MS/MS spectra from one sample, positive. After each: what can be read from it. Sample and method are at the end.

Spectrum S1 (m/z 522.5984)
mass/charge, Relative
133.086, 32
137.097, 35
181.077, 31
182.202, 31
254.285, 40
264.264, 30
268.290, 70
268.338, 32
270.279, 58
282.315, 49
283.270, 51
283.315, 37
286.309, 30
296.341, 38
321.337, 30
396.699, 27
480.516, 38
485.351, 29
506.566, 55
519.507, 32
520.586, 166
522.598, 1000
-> Tentative composition C36H76N+. Elutes at 592 s.

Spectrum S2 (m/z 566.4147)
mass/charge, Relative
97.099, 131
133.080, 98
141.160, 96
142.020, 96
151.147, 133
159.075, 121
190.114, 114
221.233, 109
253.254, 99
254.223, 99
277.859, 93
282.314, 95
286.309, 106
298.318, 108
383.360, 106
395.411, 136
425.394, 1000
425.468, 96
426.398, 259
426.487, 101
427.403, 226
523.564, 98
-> Tentative composition C29H61NO7P+. A better scan would help confirm this. Elutes at 543 s.

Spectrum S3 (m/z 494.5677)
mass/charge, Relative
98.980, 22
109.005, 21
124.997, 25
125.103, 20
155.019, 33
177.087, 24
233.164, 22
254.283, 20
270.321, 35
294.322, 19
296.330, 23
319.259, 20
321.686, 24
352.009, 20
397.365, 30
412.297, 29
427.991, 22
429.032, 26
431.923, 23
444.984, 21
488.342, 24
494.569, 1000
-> Tentative composition C34H72N+. A better scan would help confirm this. Elutes at 554 s.

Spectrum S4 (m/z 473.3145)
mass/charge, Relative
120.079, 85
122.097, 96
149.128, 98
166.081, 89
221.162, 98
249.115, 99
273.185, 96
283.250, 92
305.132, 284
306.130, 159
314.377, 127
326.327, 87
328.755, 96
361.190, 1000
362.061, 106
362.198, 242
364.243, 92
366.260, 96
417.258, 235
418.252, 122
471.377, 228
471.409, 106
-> Fragments with one fitting formula: 149.128 C6H17N2O2+, 122.097 C8H12N+. Elutes at 524 s.

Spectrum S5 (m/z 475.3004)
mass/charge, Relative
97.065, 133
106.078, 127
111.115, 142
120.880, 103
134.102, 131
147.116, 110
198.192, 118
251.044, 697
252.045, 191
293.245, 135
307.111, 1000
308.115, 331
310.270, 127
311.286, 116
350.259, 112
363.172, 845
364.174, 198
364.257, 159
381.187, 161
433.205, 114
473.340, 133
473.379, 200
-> Tentative composition C28H44O4P+. A better scan would help confirm this. Elutes at 582 s.

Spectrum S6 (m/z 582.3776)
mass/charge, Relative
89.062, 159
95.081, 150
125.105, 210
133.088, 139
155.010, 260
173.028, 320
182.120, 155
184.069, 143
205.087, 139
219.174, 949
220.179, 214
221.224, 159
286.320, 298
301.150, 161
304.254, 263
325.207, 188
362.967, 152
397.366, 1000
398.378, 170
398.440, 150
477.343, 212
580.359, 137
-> A weak lead: PS O-22:0, C28H56NO9P, [M+H]+. Elutes at 463 s.

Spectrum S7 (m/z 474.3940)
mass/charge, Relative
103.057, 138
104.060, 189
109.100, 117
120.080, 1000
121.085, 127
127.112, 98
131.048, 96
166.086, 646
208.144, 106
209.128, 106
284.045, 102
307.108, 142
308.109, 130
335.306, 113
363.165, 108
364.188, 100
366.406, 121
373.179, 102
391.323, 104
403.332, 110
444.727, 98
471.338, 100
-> C30H52NO3+; most likely C30H51NO3 as [M+H]+. No structure assigned. Likely class: Carboxylic acids and derivatives. Estimated probability 0.78. Elutes at 576 s.
Annotated peaks: 109.100 C8H13+ | 120.080 C8H10N+ | 127.112 C8H15O+ | 131.048 C9H7O+ | 166.086 C9H12NO2+ | 391.323 C28H41N+•

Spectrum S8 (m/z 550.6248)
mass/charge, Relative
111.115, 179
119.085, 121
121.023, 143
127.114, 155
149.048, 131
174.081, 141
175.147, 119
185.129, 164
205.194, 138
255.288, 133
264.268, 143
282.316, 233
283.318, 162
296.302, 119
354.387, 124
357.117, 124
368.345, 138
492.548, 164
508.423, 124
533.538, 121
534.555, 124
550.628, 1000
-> Tentative composition C38H80N+. A better scan would help confirm this. Some main peaks are unassigned, so the spectrum may be mixed. Elutes at 567 s.

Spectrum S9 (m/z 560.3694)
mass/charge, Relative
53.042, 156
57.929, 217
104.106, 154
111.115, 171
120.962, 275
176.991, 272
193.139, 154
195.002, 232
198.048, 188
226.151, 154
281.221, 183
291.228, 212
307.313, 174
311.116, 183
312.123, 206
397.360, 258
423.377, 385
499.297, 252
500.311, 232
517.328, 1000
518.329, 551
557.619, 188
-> Tentative composition C27H56NNaO7P+. A better scan would help confirm this. Elutes at 496 s.

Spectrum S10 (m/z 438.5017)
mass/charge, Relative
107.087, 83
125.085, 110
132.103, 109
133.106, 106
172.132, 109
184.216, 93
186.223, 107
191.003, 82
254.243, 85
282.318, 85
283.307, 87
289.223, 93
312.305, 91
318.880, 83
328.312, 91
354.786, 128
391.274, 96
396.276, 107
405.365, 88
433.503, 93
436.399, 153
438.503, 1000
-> Tentative composition C30H64N+. A better scan would help confirm this. Elutes at 585 s.

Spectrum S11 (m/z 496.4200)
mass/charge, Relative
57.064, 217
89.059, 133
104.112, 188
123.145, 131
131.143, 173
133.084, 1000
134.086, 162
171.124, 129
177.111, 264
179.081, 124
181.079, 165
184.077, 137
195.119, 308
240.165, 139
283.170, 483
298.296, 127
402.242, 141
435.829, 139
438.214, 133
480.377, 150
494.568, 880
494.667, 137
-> C26H58NO7+; most likely C26H54O7 as [M+NH4]+. No structure assigned. Some main peaks are unassigned, so the spectrum may be mixed. Elutes at 452 s.

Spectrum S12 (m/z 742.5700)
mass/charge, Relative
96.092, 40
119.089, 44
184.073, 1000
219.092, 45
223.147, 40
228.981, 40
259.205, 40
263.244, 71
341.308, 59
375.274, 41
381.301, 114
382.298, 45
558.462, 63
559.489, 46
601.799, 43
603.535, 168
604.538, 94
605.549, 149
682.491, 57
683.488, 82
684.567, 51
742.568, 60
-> A weak lead: PC O-34:3, C42H80NO7P, [M+H]+. Estimated probability 0.64. Elutes at 502 s.
Annotated peaks: 184.073 C5H15NO4P+ | 223.147 C17H19+ | 259.205 C18H27O+ | 558.462 C32H65NO4P+ (loss of C10H16O3) | 603.535 C39H71O4+ (loss of C3H10NO3P) | 605.549 C39H73O4+ (loss of C3H8NO3P) | 684.567 C40H79NO5P+ (loss of C2H2O2) | 742.568 C42H81NO7P+ (precursor)

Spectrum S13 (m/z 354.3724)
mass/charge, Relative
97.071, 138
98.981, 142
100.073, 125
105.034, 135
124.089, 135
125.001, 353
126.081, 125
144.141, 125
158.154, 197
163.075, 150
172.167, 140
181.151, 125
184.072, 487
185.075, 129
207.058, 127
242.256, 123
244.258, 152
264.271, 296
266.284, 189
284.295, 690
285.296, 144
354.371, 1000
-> No confident match or formula. Elutes at 568 s.

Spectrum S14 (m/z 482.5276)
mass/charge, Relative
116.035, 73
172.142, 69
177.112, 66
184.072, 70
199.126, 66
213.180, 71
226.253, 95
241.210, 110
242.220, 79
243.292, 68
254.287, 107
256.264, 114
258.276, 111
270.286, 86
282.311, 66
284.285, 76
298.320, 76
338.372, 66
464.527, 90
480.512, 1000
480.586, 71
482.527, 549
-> Tentative composition C32H68NO+. A better scan would help confirm this. Elutes at 518 s.

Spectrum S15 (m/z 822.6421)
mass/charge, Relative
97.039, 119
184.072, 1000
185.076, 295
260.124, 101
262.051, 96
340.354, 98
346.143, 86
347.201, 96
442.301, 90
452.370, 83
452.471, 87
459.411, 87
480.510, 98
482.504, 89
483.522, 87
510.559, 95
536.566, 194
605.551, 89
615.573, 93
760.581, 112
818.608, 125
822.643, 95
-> Fragments with one fitting formula: 97.039 C4H5N2O+. Elutes at 558 s.

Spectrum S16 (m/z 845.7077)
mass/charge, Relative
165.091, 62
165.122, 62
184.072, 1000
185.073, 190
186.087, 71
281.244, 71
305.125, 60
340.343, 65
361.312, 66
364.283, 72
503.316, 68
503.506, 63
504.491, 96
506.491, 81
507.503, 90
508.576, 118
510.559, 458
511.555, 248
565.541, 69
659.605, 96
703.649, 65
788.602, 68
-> A weak lead: PC O-40:2, C48H94NO7P, [M+NH4]+. Estimated probability 0.57. Elutes at 550 s.
Annotated peaks: 165.091 C10H13O2+ | 184.072 C5H15NO4P+ | 186.087 C5H17NO4P+ | 305.125 C12H22N2O5P+ | 361.312 C24H41O2+ | 364.283 C22H38NO3+ | 506.491 C33H64NO2+ | 510.559 C34H72NO+ | 511.555 C33H71N2O+

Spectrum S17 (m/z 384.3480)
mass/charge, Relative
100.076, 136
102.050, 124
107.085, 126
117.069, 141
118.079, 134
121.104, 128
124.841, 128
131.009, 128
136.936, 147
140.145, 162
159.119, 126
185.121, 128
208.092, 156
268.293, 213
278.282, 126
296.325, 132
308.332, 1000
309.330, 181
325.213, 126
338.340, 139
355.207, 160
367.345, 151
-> Tentative composition C23H46NO3+. Some main peaks are unassigned, so the spectrum may be mixed. Elutes at 457 s.

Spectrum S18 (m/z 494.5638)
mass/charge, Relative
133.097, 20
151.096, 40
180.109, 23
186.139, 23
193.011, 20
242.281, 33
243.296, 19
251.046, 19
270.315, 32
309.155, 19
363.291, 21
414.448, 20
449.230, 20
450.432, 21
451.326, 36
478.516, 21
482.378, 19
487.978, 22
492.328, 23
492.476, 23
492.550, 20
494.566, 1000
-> Tentative composition C34H72N+. A better scan would help confirm this. Elutes at 521 s.

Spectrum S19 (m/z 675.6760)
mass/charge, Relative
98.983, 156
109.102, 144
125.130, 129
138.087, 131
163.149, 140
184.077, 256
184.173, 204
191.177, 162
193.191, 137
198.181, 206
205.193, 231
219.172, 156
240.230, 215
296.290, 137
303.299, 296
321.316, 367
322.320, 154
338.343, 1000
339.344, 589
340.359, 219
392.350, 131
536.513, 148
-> Possibly a dimer of the ion at 338.343. Fragments with one fitting formula: 163.149 C12H19+, 109.102 C8H13+. Elutes at 552 s.

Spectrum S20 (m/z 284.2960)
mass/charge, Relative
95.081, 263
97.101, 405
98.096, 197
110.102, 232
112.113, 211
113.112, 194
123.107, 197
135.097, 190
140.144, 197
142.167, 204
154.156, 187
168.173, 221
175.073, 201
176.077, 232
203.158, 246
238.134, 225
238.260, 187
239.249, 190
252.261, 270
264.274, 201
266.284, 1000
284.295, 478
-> Tentative composition C18H38NO+. Some main peaks are unassigned, so the spectrum may be mixed. Elutes at 556 s.

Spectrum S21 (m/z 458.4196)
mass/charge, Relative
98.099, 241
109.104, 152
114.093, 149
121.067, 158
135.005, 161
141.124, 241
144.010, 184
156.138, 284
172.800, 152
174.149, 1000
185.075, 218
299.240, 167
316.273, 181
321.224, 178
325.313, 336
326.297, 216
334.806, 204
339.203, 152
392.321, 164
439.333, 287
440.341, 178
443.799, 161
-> Tentative composition C27H56NO4+. Elutes at 456 s.

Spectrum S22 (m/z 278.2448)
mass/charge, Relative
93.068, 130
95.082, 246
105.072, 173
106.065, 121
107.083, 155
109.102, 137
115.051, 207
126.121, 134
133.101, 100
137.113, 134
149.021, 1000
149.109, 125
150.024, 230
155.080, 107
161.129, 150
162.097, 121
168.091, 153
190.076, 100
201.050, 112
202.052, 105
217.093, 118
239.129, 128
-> Unknown. Elutes at 457 s.

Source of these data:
Organism listed for the study: Pseudomonas aeruginosa group
Acquired on: maXis
Material: sputum culture in artificial CF medium
Health: cystic fibrosis
Setting: pH 7
Study: WinCF pH Experiments
Tags: cystic fibrosis
